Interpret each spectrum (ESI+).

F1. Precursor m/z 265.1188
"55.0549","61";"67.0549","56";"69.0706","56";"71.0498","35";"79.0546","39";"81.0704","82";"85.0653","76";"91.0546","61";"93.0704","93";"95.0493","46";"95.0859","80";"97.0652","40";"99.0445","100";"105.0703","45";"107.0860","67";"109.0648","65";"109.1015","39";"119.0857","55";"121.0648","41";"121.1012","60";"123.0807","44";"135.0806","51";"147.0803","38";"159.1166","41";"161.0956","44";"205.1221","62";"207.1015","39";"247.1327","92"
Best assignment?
[M+H]+ of C13H16N2O4, probably Phenylacetylglutamine, NC(=O)CCC(NC(=O)Cc1ccccc1)C(=O)O. Class: Carboxylic acids and derivatives. This scan alone may not settle the call. (p = 0.75). RT 483 s.
Chance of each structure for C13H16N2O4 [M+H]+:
  Phenylacetylglutamine, NC(=O)CCC(NC(=O)Cc1ccccc1)C(=O)O, p=0.75
  not listed, p=0.25
Annotated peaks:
  55.0549 C4H7+
  67.0549 C5H7+
  69.0706 C5H9+
  71.0498 C4H7O+
  79.0546 C6H7+
  81.0704 C6H9+
  85.0653 C5H9O+
  91.0546 C7H7+ benzyl/tropylium
  93.0704 C7H9+
  95.0493 C6H7O+
  95.0859 C7H11+
  97.0652 C6H9O+
  99.0445 C5H7O2+
  105.0703 C8H9+
  107.0860 C8H11+
  109.0648 C7H9O+
  109.1015 C8H13+
  119.0857 C9H11+
  121.0648 C8H9O+
  121.1012 C9H13+
  123.0807 C8H11O+
  135.0806 C9H11O+
  147.0803 C10H11O+
  159.1166 C12H15+
  161.0956 C11H13O+
  207.1015 C12H15O3+ (CH2N2O lost)

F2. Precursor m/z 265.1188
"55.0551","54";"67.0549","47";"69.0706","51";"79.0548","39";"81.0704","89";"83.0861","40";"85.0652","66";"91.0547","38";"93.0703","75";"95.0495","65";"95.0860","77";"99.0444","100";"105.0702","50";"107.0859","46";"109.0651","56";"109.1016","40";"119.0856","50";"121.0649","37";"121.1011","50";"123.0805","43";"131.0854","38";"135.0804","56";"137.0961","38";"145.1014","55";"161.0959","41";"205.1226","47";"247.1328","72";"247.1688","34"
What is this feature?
[M+H]+ of C13H16N2O4, probably Phenylacetylglutamine, NC(=O)CCC(NC(=O)Cc1ccccc1)C(=O)O. Class: Carboxylic acids and derivatives. This scan alone may not settle the call. (p = 0.75). RT 486 s.
Chance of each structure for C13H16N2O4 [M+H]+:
  Phenylacetylglutamine, NC(=O)CCC(NC(=O)Cc1ccccc1)C(=O)O, p=0.75
  not listed, p=0.25
Annotated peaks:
  55.0551 C4H7+
  67.0549 C5H7+
  69.0706 C5H9+
  79.0548 C6H7+
  81.0704 C6H9+
  83.0861 C6H11+
  85.0652 C5H9O+
  91.0547 C7H7+ benzyl/tropylium
  93.0703 C7H9+
  95.0495 C6H7O+
  95.0860 C7H11+
  99.0444 C5H7O2+
  105.0702 C8H9+
  107.0859 C8H11+
  109.0651 C7H9O+
  109.1016 C8H13+
  119.0856 C9H11+
  121.0649 C8H9O+
  121.1011 C9H13+
  123.0805 C8H11O+
  131.0854 C10H11+
  135.0804 C9H11O+
  137.0961 C9H13O+
  145.1014 C11H13+
  161.0959 C11H13O+

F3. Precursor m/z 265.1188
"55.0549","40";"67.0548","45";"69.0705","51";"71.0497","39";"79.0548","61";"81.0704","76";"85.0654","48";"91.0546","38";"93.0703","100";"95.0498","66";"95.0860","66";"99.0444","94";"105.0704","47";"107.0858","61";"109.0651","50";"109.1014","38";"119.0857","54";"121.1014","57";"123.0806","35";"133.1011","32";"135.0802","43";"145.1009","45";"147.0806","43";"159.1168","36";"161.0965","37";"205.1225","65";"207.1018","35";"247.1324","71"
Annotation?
[M+H]+ of C13H16N2O4, probably Phenylacetylglutamine, NC(=O)CCC(NC(=O)Cc1ccccc1)C(=O)O. Class: Carboxylic acids and derivatives. This scan alone may not settle the call. (p = 0.73). RT 484 s.
Chance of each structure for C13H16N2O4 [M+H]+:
  Phenylacetylglutamine, NC(=O)CCC(NC(=O)Cc1ccccc1)C(=O)O, p=0.73
  not listed, p=0.27
Annotated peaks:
  55.0549 C4H7+
  67.0548 C5H7+
  69.0705 C5H9+
  71.0497 C4H7O+
  79.0548 C6H7+
  81.0704 C6H9+
  85.0654 C5H9O+
  91.0546 C7H7+ benzyl/tropylium
  93.0703 C7H9+
  95.0498 C6H7O+
  95.0860 C7H11+
  99.0444 C5H7O2+
  105.0704 C8H9+
  107.0858 C8H11+
  109.0651 C7H9O+
  109.1014 C8H13+
  119.0857 C9H11+
  121.1014 C9H13+
  123.0806 C8H11O+
  133.1011 C10H13+
  135.0802 C9H11O+
  145.1009 C11H13+
  147.0806 C10H11O+
  159.1168 C12H15+
  161.0965 C11H13O+
  207.1018 C12H15O3+ (CH2N2O lost)

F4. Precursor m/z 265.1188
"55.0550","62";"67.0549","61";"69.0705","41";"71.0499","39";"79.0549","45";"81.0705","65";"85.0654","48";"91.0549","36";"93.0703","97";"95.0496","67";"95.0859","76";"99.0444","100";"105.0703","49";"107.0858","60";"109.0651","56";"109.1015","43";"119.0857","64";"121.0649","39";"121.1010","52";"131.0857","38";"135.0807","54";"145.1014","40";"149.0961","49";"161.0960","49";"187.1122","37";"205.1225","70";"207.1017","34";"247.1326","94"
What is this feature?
[M+H]+ of C13H16N2O4, probably Phenylacetylglutamine, NC(=O)CCC(NC(=O)Cc1ccccc1)C(=O)O. Class: Carboxylic acids and derivatives. This scan alone may not settle the call. (p = 0.75). RT 487 s.
Chance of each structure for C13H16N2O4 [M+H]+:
  Phenylacetylglutamine, NC(=O)CCC(NC(=O)Cc1ccccc1)C(=O)O, p=0.75
  not listed, p=0.25
Annotated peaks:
  55.0550 C4H7+
  67.0549 C5H7+
  69.0705 C5H9+
  71.0499 C4H7O+
  79.0549 C6H7+
  81.0705 C6H9+
  85.0654 C5H9O+
  91.0549 C7H7+ benzyl/tropylium
  93.0703 C7H9+
  95.0496 C6H7O+
  95.0859 C7H11+
  99.0444 C5H7O2+
  105.0703 C8H9+
  107.0858 C8H11+
  109.0651 C7H9O+
  109.1015 C8H13+
  119.0857 C9H11+
  121.0649 C8H9O+
  121.1010 C9H13+
  131.0857 C10H11+
  135.0807 C9H11O+
  145.1014 C11H13+
  149.0961 C10H13O+
  161.0960 C11H13O+
  207.1017 C12H15O3+ (CH2N2O lost)

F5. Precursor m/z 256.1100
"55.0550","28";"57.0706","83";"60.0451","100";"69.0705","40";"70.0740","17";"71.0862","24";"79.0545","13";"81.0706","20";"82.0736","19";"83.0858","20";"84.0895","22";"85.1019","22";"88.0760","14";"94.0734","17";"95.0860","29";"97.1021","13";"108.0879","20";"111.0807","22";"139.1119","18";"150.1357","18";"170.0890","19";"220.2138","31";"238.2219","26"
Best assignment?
Tentative composition C13H19ClNO2+. This scan alone may not settle the call. (p = 0.71). RT 486 s.
Annotated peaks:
  55.0550 C4H7+
  57.0706 C4H9+
  60.0451 C2H6NO+
  69.0705 C5H9+
  71.0862 C5H11+
  79.0545 C6H7+
  81.0706 C6H9+
  83.0858 C6H11+
  85.1019 C6H13+
  88.0760 C4H10NO+
  95.0860 C7H11+
  97.1021 C7H13+
  111.0807 C7H11O+
  139.1119 C9H15O+

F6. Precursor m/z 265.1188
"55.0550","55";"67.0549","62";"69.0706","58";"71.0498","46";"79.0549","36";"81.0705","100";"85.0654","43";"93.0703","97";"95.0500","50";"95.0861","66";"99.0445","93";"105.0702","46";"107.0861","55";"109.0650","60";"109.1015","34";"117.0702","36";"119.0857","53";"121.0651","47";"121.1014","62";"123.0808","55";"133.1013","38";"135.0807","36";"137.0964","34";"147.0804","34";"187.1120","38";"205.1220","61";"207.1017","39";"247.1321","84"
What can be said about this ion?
[M+H]+ of C13H16N2O4, probably Phenylacetylglutamine, NC(=O)CCC(NC(=O)Cc1ccccc1)C(=O)O. Class: Carboxylic acids and derivatives. This scan alone may not settle the call. (p = 0.75). RT 482 s.
Chance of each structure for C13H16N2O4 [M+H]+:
  Phenylacetylglutamine, NC(=O)CCC(NC(=O)Cc1ccccc1)C(=O)O, p=0.75
  2-amino-5-oxo-5-[(2-phenylacetyl)amino]pentanoic acid, NC(CCC(=O)NC(=O)Cc1ccccc1)C(=O)O, p=0.03
  not listed, p=0.22
Annotated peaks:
  55.0550 C4H7+
  67.0549 C5H7+
  69.0706 C5H9+
  71.0498 C4H7O+
  79.0549 C6H7+
  81.0705 C6H9+
  85.0654 C5H9O+
  93.0703 C7H9+
  95.0500 C6H7O+
  95.0861 C7H11+
  99.0445 C5H7O2+
  105.0702 C8H9+
  107.0861 C8H11+
  109.0650 C7H9O+
  109.1015 C8H13+
  117.0702 C9H9+
  119.0857 C9H11+
  121.0651 C8H9O+
  121.1014 C9H13+
  123.0808 C8H11O+
  133.1013 C10H13+
  135.0807 C9H11O+
  137.0964 C9H13O+
  147.0804 C10H11O+
  207.1017 C12H15O3+ (CH2N2O lost)

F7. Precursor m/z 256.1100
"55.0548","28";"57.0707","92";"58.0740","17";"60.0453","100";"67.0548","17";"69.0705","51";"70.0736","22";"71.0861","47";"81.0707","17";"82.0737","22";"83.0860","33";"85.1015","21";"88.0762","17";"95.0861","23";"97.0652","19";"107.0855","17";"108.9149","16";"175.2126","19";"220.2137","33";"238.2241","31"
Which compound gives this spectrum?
Tentative composition C13H19ClNO2+. This scan alone may not settle the call. (p = 0.71). RT 485 s.
Annotated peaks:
  55.0548 C4H7+
  57.0707 C4H9+
  60.0453 C2H6NO+
  67.0548 C5H7+
  69.0705 C5H9+
  71.0861 C5H11+
  81.0707 C6H9+
  83.0860 C6H11+
  85.1015 C6H13+
  88.0762 C4H10NO+
  95.0861 C7H11+
  97.0652 C6H9O+
  107.0855 C8H11+

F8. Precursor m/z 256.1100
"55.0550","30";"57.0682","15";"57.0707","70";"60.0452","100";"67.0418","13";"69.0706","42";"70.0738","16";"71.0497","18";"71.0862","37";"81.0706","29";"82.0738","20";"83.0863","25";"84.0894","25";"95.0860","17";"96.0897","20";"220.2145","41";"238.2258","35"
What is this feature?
Tentative composition C13H19ClNO2+. This scan alone may not settle the call. (p = 0.71). RT 486 s.
Annotated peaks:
  55.0550 C4H7+
  57.0707 C4H9+
  60.0452 C2H6NO+
  69.0706 C5H9+
  71.0497 C4H7O+
  71.0862 C5H11+
  81.0706 C6H9+
  83.0863 C6H11+
  95.0860 C7H11+

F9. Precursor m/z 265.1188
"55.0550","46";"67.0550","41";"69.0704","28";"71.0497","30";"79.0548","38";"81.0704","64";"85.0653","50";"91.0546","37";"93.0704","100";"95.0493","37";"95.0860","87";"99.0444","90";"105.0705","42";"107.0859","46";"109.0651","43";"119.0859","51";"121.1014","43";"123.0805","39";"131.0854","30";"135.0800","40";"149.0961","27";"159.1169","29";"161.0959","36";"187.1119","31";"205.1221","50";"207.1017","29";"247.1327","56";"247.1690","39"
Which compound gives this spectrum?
[M+H]+ of C13H16N2O4, probably Phenylacetylglutamine, NC(=O)CCC(NC(=O)Cc1ccccc1)C(=O)O. Class: Carboxylic acids and derivatives. This scan alone may not settle the call. (p = 0.73). RT 485 s.
Chance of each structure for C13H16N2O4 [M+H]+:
  Phenylacetylglutamine, NC(=O)CCC(NC(=O)Cc1ccccc1)C(=O)O, p=0.73
  not listed, p=0.27
Annotated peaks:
  55.0550 C4H7+
  67.0550 C5H7+
  69.0704 C5H9+
  71.0497 C4H7O+
  79.0548 C6H7+
  81.0704 C6H9+
  85.0653 C5H9O+
  91.0546 C7H7+ benzyl/tropylium
  93.0704 C7H9+
  95.0493 C6H7O+
  95.0860 C7H11+
  99.0444 C5H7O2+
  105.0705 C8H9+
  107.0859 C8H11+
  109.0651 C7H9O+
  119.0859 C9H11+
  121.1014 C9H13+
  123.0805 C8H11O+
  131.0854 C10H11+
  135.0800 C9H11O+
  149.0961 C10H13O+
  159.1169 C12H15+
  161.0959 C11H13O+
  207.1017 C12H15O3+ (CH2N2O lost)

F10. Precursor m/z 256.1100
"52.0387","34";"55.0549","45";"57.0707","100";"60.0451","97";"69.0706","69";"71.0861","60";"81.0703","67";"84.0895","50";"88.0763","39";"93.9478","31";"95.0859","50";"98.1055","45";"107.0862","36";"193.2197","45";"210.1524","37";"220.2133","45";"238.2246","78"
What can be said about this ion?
Tentative composition C13H19ClNO2+. This scan alone may not settle the call. (p = 0.72). RT 489 s.
Annotated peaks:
  55.0549 C4H7+
  57.0707 C4H9+
  60.0451 C2H6NO+
  69.0706 C5H9+
  71.0861 C5H11+
  81.0703 C6H9+
  88.0763 C4H10NO+
  95.0859 C7H11+
  107.0862 C8H11+

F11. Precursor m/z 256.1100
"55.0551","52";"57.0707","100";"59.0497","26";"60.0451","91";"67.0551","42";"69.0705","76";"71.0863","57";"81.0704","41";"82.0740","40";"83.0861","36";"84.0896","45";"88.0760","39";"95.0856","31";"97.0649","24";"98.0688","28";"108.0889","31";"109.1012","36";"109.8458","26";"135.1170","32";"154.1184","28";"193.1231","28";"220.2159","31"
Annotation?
Likely formula C13H18ClNO2 ([M+H]+, ion C13H19ClNO2+). This scan alone may not settle the call. (p = 0.76). RT 488 s.
Annotated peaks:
  55.0551 C4H7+
  57.0707 C4H9+
  59.0497 C3H7O+
  60.0451 C2H6NO+
  67.0551 C5H7+
  69.0705 C5H9+
  71.0863 C5H11+
  81.0704 C6H9+
  83.0861 C6H11+
  88.0760 C4H10NO+
  95.0856 C7H11+
  97.0649 C6H9O+
  109.1012 C8H13+
  135.1170 C10H15+
  193.1231 C12H17O2+ (CH2ClN lost)

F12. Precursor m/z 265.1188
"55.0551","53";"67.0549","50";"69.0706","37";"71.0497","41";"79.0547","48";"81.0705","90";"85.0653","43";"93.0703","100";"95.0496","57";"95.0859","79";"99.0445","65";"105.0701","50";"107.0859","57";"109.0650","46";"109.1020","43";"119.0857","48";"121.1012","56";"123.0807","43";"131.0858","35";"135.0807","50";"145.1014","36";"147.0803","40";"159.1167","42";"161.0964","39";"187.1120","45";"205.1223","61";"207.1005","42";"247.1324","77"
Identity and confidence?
[M+H]+ of C13H16N2O4, probably Phenylacetylglutamine, NC(=O)CCC(NC(=O)Cc1ccccc1)C(=O)O. Class: Carboxylic acids and derivatives. This scan alone may not settle the call. (p = 0.73). RT 484 s.
Chance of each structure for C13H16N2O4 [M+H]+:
  Phenylacetylglutamine, NC(=O)CCC(NC(=O)Cc1ccccc1)C(=O)O, p=0.73
  not listed, p=0.27
Annotated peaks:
  55.0551 C4H7+
  67.0549 C5H7+
  69.0706 C5H9+
  71.0497 C4H7O+
  79.0547 C6H7+
  81.0705 C6H9+
  85.0653 C5H9O+
  93.0703 C7H9+
  95.0496 C6H7O+
  95.0859 C7H11+
  99.0445 C5H7O2+
  105.0701 C8H9+
  107.0859 C8H11+
  109.0650 C7H9O+
  109.1020 C8H13+
  119.0857 C9H11+
  121.1012 C9H13+
  123.0807 C8H11O+
  131.0858 C10H11+
  135.0807 C9H11O+
  145.1014 C11H13+
  147.0803 C10H11O+
  159.1167 C12H15+
  161.0964 C11H13O+
  207.1005 C12H15O3+ (CH2N2O lost)

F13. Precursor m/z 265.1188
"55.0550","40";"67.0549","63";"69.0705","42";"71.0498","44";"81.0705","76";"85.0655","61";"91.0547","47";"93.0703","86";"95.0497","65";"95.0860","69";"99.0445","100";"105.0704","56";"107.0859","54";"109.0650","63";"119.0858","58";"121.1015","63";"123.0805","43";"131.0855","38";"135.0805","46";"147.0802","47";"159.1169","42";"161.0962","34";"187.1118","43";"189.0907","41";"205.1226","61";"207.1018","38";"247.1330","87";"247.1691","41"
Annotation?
[M+H]+ of C13H16N2O4, probably Phenylacetylglutamine, NC(=O)CCC(NC(=O)Cc1ccccc1)C(=O)O. Class: Carboxylic acids and derivatives. This scan alone may not settle the call. (p = 0.75). RT 489 s.
Chance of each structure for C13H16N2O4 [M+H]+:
  Phenylacetylglutamine, NC(=O)CCC(NC(=O)Cc1ccccc1)C(=O)O, p=0.75
  not listed, p=0.25
Annotated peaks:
  55.0550 C4H7+
  67.0549 C5H7+
  69.0705 C5H9+
  71.0498 C4H7O+
  81.0705 C6H9+
  85.0655 C5H9O+
  91.0547 C7H7+ benzyl/tropylium
  93.0703 C7H9+
  95.0497 C6H7O+
  95.0860 C7H11+
  99.0445 C5H7O2+
  105.0704 C8H9+
  107.0859 C8H11+
  109.0650 C7H9O+
  119.0858 C9H11+
  121.1015 C9H13+
  123.0805 C8H11O+
  131.0855 C10H11+
  135.0805 C9H11O+
  147.0802 C10H11O+
  159.1169 C12H15+
  161.0962 C11H13O+
  189.0907 C12H13O2+ (CH4N2O2 lost)
  207.1018 C12H15O3+ (CH2N2O lost)

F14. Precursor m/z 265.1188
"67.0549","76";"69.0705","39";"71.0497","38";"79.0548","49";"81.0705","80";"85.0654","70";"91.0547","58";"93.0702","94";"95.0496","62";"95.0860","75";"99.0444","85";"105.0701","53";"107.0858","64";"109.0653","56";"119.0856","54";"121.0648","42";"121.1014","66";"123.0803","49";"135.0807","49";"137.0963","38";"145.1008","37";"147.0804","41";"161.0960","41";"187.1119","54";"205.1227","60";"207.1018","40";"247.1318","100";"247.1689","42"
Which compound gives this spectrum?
Composition C13H17N2O4+; not identified further. Class: Carboxylic acids and derivatives. This scan alone may not settle the call. (p = 0.98). RT 488 s.
Annotated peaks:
  67.0549 C5H7+
  69.0705 C5H9+
  71.0497 C4H7O+
  79.0548 C6H7+
  81.0705 C6H9+
  85.0654 C5H9O+
  91.0547 C7H7+
  93.0702 C7H9+
  95.0496 C6H7O+
  95.0860 C7H11+
  99.0444 C5H7O2+
  105.0701 C8H9+
  107.0858 C8H11+
  109.0653 C7H9O+
  119.0856 C9H11+
  121.0648 C8H9O+
  121.1014 C9H13+
  123.0803 C8H11O+
  135.0807 C9H11O+
  137.0963 C9H13O+
  145.1008 C11H13+
  147.0804 C10H11O+
  161.0960 C11H13O+
  207.1018 C12H15O3+ (CH2N2O lost)

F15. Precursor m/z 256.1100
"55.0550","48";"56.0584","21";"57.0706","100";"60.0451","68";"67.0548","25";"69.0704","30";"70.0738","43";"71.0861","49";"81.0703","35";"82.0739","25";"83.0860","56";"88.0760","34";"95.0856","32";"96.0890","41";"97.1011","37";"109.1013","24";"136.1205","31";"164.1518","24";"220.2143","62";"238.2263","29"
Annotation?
Tentative composition C13H19ClNO2+. This scan alone may not settle the call. (p = 0.74). RT 485 s.
Annotated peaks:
  55.0550 C4H7+
  57.0706 C4H9+
  60.0451 C2H6NO+
  67.0548 C5H7+
  69.0704 C5H9+
  71.0861 C5H11+
  81.0703 C6H9+
  83.0860 C6H11+
  88.0760 C4H10NO+
  95.0856 C7H11+
  97.1011 C7H13+
  109.1013 C8H13+

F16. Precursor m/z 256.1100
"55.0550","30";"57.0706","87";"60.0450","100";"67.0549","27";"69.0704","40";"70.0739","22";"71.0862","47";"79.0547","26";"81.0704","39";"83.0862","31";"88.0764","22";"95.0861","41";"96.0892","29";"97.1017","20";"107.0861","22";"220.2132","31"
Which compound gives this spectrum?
Tentative composition C13H19ClNO2+. This scan alone may not settle the call. (p = 0.74). RT 487 s.
Annotated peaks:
  55.0550 C4H7+
  57.0706 C4H9+
  60.0450 C2H6NO+
  67.0549 C5H7+
  69.0704 C5H9+
  71.0862 C5H11+
  79.0547 C6H7+
  81.0704 C6H9+
  83.0862 C6H11+
  88.0764 C4H10NO+
  95.0861 C7H11+
  97.1017 C7H13+
  107.0861 C8H11+

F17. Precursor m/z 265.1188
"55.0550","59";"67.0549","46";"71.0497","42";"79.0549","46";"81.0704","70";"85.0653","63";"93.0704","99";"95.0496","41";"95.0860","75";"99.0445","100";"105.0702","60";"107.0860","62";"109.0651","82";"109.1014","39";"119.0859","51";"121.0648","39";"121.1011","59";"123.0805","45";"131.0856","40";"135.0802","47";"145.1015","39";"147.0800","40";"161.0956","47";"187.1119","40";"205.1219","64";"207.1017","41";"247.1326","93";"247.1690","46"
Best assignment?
[M+H]+ of C13H16N2O4, probably Phenylacetylglutamine, NC(=O)CCC(NC(=O)Cc1ccccc1)C(=O)O. Class: Carboxylic acids and derivatives. This scan alone may not settle the call. (p = 0.75). RT 486 s.
Chance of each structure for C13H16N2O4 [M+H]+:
  Phenylacetylglutamine, NC(=O)CCC(NC(=O)Cc1ccccc1)C(=O)O, p=0.75
  not listed, p=0.25
Annotated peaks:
  55.0550 C4H7+
  67.0549 C5H7+
  71.0497 C4H7O+
  79.0549 C6H7+
  81.0704 C6H9+
  85.0653 C5H9O+
  93.0704 C7H9+
  95.0496 C6H7O+
  95.0860 C7H11+
  99.0445 C5H7O2+
  105.0702 C8H9+
  107.0860 C8H11+
  109.0651 C7H9O+
  109.1014 C8H13+
  119.0859 C9H11+
  121.0648 C8H9O+
  121.1011 C9H13+
  123.0805 C8H11O+
  131.0856 C10H11+
  135.0802 C9H11O+
  145.1015 C11H13+
  147.0800 C10H11O+
  161.0956 C11H13O+
  207.1017 C12H15O3+ (CH2N2O lost)

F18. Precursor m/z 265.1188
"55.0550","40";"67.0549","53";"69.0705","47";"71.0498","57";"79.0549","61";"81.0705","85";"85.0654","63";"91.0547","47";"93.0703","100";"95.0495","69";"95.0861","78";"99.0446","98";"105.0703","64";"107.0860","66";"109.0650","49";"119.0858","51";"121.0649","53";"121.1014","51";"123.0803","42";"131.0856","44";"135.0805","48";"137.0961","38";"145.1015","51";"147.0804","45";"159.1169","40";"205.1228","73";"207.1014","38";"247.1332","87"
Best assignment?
[M+H]+ of C13H16N2O4, probably Phenylacetylglutamine, NC(=O)CCC(NC(=O)Cc1ccccc1)C(=O)O. Class: Carboxylic acids and derivatives. This scan alone may not settle the call. (p = 0.75). RT 487 s.
Chance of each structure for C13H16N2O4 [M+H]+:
  Phenylacetylglutamine, NC(=O)CCC(NC(=O)Cc1ccccc1)C(=O)O, p=0.75
  not listed, p=0.25
Annotated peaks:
  55.0550 C4H7+
  67.0549 C5H7+
  69.0705 C5H9+
  71.0498 C4H7O+
  79.0549 C6H7+
  81.0705 C6H9+
  85.0654 C5H9O+
  91.0547 C7H7+ benzyl/tropylium
  93.0703 C7H9+
  95.0495 C6H7O+
  95.0861 C7H11+
  99.0446 C5H7O2+
  105.0703 C8H9+
  107.0860 C8H11+
  109.0650 C7H9O+
  119.0858 C9H11+
  121.0649 C8H9O+
  121.1014 C9H13+
  123.0803 C8H11O+
  131.0856 C10H11+
  135.0805 C9H11O+
  137.0961 C9H13O+
  145.1015 C11H13+
  147.0804 C10H11O+
  159.1169 C12H15+
  207.1014 C12H15O3+ (CH2N2O lost)

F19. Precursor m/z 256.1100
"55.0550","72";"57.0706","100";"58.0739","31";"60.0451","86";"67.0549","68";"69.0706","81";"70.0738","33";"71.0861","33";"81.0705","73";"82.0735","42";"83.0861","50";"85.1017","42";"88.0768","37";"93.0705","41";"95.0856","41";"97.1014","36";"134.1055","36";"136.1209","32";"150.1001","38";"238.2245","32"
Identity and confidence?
Tentative composition C13H19ClNO2+. This scan alone may not settle the call. (p = 0.72). RT 488 s.
Annotated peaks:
  55.0550 C4H7+
  57.0706 C4H9+
  60.0451 C2H6NO+
  67.0549 C5H7+
  69.0706 C5H9+
  71.0861 C5H11+
  81.0705 C6H9+
  83.0861 C6H11+
  85.1017 C6H13+
  88.0768 C4H10NO+
  93.0705 C7H9+
  95.0856 C7H11+
  97.1014 C7H13+

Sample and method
Source given for the study: chemicals
Mass spectrometer: Q Exactive Plus
Time: 40320 min
Dose: 0.0001 uM
Material: hydroxybupropion
Setting: Metal surface
Title: Swabbing Project Massive Documents data
Keywords: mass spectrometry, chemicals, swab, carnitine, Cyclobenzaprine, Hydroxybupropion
